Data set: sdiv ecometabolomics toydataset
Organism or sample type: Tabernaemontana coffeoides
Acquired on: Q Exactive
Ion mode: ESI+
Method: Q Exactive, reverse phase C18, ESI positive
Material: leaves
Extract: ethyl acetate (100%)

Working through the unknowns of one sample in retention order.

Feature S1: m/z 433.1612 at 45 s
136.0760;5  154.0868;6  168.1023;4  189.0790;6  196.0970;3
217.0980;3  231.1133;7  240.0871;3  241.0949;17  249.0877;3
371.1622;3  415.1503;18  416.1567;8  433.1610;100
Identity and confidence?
Candidate ion formulas, none certain: C21H25N2O8+ 0.82; C14H30N2O11P+ 0.13. If right, neutral C21H24N2O8, [M+H]+. Neutral losses: H2O to 415.1503.

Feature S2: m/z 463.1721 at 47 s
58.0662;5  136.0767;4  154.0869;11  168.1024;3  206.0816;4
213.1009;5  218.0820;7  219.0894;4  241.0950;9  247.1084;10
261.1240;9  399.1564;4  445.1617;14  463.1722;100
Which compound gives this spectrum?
Candidate ion formulas, none certain: C22H27N2O9+ 0.66; C23H31N2O4S2+ 0.09. If right, neutral C22H26N2O9, [M+H]+. Neutral losses: H2O to 445.1617, CH2O2 + H2O to 399.1564. Low-mass fragments fit 58.0662 C3H8N+.

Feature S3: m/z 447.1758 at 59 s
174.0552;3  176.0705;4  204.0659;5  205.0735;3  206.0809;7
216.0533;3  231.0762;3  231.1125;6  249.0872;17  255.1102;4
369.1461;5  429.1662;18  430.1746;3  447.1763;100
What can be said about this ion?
Candidate ion formulas, none certain: C22H27N2O8+ 0.65. If right, neutral C22H26N2O8, [M+H]+. Neutral losses: H2O to 429.1662.

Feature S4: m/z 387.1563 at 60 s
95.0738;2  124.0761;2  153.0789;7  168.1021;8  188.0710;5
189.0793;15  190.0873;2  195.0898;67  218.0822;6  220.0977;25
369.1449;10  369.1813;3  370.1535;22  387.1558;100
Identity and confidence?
Ion formula probably C20H23N2O6+. Estimated probability 0.53.
Chance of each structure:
COc1c2c(cc3c1C(CC(=O)c1ccc([NH+]([O-])O)cc1)N(C)CC3)OCO2 as [M+H]+ 0.07
Humosine A, CN1CCc2cc3c(cc2C1C1OC(O)c2c1ccc1c2OCO1)OCO3 as [M+NH4]+ 0.06
COc1c2c(cc3c1C(CC(=O)c1cccc(N(O)O)c1)N(C)CC3)OCO2 as [M+H]+ 0.04
not listed 0.83

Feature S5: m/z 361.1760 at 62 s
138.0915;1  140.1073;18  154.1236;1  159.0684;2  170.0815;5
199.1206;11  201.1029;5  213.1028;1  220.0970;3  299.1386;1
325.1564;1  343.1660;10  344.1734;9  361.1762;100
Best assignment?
Likely formula C19H24N2O5 ([M+H]+, ion C19H25N2O5+). Estimated probability 0.73.

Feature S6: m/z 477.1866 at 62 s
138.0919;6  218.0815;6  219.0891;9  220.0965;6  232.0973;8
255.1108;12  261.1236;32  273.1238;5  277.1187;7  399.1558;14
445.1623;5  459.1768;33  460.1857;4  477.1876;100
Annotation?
Candidate ion formulas, none certain: C23H29N2O9+ 0.46. Neutral losses: H2O to 459.1768, CH4O to 445.1623.

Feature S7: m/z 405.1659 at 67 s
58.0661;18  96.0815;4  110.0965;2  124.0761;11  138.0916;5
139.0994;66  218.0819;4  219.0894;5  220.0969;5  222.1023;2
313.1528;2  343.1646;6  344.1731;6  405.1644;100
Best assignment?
Candidate ion formulas, none certain: C20H25N2O7+ 0.79. If right, neutral C20H24N2O7, [M+H]+. Low-mass fragments fit 96.0815 C6H10N+, 58.0661 C3H8N+.

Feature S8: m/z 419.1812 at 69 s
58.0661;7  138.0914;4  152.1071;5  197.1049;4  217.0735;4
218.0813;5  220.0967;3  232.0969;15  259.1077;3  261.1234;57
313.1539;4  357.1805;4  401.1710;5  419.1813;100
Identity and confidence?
Ion formula probably C21H27N2O7+. Another ion of the same compound would help confirm this. Estimated probability 0.82.

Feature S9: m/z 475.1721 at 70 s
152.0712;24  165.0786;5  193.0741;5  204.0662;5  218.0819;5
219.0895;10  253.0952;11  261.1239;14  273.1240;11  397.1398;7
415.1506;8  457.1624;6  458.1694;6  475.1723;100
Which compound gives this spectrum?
Candidate ion formulas, none certain: C23H27N2O9+ 0.48. Neutral losses: H2O to 457.1624, C2H4O2 to 415.1506.

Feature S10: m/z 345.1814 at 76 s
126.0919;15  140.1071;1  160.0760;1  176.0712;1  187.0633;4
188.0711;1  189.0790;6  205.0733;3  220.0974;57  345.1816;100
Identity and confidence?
Likely formula C19H24N2O4 ([M+H]+, ion C19H25N2O4+). Estimated probability 0.86.

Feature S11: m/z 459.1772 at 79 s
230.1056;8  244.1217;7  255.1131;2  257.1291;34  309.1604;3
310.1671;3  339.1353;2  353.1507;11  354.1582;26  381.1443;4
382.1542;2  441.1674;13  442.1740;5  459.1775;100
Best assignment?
Likely formula C23H26N2O8 ([M+H]+, ion C23H27N2O8+). This scan alone may not settle the call. Estimated probability 0.81.

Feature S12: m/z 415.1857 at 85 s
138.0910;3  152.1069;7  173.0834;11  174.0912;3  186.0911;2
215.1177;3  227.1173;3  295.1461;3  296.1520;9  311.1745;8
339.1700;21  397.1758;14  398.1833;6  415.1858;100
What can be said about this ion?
Likely formula C22H26N2O6 ([M+H]+, ion C22H27N2O6+). Estimated probability 0.84.

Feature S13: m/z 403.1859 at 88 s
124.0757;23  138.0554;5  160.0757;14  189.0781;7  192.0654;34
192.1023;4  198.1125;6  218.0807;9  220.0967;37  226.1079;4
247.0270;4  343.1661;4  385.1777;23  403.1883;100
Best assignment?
Likely formula C21H26N2O6 ([M+H]+, ion C21H27N2O6+). Estimated probability 0.81.
Chance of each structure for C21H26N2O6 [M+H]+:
CCOc1cc(=O)n2c(c1C(=O)Nc1cc(OC)c(OC)c(OC)c1)CCCC2 0.10
COc1cc(NC(=O)c2c(OC)cc(=O)n3c2CCCCC3)cc(OC)c1OC 0.03
not listed 0.87

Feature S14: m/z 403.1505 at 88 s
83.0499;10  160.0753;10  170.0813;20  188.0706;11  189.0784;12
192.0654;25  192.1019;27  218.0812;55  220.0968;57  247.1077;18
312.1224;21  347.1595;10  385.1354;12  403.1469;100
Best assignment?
Candidate ion formulas, none certain: C20H23N2O7+ 0.89. If right, neutral C20H22N2O7, [M+H]+.

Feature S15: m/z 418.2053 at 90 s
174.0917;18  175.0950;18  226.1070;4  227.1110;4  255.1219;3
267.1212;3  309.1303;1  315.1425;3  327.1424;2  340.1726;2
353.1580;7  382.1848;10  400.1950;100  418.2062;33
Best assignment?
Neutral losses: H2O to 400.1950.
